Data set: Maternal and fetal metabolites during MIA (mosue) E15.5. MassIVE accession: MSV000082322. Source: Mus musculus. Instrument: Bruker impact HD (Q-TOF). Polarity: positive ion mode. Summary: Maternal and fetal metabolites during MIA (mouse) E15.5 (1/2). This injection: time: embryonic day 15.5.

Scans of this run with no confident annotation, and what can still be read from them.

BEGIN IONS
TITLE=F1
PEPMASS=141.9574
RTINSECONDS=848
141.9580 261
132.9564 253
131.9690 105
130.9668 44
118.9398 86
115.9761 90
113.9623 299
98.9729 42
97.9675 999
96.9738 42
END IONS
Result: Reads as inorganic or metal-containing ion. Estimated probability 0.80.

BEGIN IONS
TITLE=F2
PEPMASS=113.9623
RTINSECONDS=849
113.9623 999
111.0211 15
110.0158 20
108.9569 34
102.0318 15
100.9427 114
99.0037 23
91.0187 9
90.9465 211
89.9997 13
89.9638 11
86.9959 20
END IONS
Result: Reads as inorganic or metal-containing ion. Estimated probability 0.80.

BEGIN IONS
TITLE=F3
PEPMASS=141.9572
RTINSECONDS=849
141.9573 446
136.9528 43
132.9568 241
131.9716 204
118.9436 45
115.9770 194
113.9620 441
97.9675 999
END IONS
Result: Reads as inorganic or metal-containing ion. Estimated probability 0.80.

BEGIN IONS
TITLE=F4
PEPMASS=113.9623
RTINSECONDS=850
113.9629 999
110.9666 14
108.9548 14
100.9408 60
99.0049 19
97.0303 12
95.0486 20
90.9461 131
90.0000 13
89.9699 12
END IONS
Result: Reads as inorganic or metal-containing ion. Estimated probability 0.80.

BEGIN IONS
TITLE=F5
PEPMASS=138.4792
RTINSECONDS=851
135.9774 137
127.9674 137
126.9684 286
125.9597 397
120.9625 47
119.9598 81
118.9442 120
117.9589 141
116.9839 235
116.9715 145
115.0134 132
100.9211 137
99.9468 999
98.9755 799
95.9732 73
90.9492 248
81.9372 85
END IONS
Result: Reads as inorganic or metal-containing ion. Estimated probability 0.80.

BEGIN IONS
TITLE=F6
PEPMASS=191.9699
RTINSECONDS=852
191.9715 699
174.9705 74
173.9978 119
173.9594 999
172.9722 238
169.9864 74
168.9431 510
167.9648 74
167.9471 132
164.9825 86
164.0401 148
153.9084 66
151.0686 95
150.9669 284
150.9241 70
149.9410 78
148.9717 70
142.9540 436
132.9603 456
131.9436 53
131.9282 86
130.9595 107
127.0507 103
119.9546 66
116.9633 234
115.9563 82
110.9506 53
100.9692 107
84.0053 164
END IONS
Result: Reads as inorganic or metal-containing ion. Estimated probability 0.65.

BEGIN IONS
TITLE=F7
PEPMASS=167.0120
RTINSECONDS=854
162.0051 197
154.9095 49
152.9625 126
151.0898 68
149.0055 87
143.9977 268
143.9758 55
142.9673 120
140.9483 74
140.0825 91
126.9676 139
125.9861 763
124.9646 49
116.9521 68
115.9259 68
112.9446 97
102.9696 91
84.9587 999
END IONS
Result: Reads as inorganic or metal-containing ion. A better scan would help confirm this. Estimated probability 0.73.

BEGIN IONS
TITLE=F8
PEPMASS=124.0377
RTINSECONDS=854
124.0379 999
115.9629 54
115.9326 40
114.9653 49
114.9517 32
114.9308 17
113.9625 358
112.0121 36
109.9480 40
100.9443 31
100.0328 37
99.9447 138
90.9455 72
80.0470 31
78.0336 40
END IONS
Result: Reads as inorganic or metal-containing ion. Estimated probability 0.80.

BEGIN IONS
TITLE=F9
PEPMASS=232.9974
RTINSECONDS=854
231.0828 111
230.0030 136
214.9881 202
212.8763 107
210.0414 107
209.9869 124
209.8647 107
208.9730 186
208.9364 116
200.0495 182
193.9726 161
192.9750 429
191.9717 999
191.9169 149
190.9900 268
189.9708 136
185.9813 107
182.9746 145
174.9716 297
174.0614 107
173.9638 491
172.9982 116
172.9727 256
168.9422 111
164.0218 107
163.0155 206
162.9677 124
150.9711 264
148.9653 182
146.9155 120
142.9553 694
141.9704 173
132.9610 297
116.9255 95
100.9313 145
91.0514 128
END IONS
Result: Reads as inorganic or metal-containing ion. Estimated probability 0.65.

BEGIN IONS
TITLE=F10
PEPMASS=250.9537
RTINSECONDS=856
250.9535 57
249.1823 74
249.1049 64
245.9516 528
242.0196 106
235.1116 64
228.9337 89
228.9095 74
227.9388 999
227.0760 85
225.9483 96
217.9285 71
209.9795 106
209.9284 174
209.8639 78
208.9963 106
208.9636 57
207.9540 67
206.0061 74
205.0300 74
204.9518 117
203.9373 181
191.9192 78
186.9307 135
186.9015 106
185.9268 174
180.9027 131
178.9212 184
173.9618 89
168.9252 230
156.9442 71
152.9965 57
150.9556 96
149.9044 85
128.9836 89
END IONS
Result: Reads as inorganic or metal-containing ion. Estimated probability 0.65.

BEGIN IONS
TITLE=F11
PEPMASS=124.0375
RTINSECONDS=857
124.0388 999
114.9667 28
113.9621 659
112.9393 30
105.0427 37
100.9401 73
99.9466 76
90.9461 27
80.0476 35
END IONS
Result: Reads as inorganic or metal-containing ion. Estimated probability 0.80.

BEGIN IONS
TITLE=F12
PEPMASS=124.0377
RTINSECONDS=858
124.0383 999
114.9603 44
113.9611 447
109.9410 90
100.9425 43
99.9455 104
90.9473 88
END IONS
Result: Reads as inorganic or metal-containing ion. Estimated probability 0.80.

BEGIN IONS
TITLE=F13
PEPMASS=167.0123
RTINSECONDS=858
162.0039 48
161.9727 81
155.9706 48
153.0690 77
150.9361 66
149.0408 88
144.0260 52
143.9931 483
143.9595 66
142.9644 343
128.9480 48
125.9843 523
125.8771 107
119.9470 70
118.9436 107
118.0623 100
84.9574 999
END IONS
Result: Reads as inorganic or metal-containing ion. Estimated probability 0.65.

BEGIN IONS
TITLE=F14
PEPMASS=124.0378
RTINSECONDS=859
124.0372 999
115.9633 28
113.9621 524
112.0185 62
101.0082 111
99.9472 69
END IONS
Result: Reads as inorganic or metal-containing ion. A better scan would help confirm this. Estimated probability 0.78.

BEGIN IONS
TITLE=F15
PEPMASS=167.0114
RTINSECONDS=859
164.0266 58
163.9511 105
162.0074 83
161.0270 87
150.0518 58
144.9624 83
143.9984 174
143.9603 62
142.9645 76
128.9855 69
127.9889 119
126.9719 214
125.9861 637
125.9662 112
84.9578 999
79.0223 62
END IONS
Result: Reads as calcium adduct ion (CaC5H7N2O2+). Estimated probability 0.87.

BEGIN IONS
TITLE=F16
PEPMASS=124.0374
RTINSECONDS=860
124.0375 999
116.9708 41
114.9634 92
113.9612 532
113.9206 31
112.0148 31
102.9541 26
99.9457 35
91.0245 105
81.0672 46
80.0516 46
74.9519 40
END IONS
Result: Reads as inorganic or metal-containing ion. A better scan would help confirm this. Estimated probability 0.78.
